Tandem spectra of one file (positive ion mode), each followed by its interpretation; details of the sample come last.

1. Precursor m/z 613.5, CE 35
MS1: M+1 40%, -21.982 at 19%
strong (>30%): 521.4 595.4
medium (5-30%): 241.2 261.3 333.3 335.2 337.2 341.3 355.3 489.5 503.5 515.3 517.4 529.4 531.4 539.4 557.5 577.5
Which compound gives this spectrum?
Ion formula probably C39H65O5+. This spectrum alone may not be enough to confirm it. It comes off at 46.8 min.

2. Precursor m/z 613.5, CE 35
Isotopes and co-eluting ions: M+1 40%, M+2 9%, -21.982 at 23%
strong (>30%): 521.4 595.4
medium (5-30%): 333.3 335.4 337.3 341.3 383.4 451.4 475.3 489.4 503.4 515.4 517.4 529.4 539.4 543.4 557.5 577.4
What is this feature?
Ion formula probably C39H65O5+. This spectrum alone may not be enough to confirm it. It comes off at 46.9 min.

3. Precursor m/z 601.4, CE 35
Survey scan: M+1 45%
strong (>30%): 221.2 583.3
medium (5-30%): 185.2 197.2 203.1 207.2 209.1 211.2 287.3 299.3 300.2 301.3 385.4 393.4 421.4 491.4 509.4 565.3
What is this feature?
Ion formula probably C40H57O4+. This spectrum alone may not be enough to confirm it. It comes off at 46.8 min.

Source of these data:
Organism listed for the study: Spinacia oleracea
Acquired on: LTQ-FT (Thermo Fisher Scientific)
Run details: organism: Spinacia oleracea; cultivar: Wasesaradaakari; treatment: normal film; tissue: leaf
Repository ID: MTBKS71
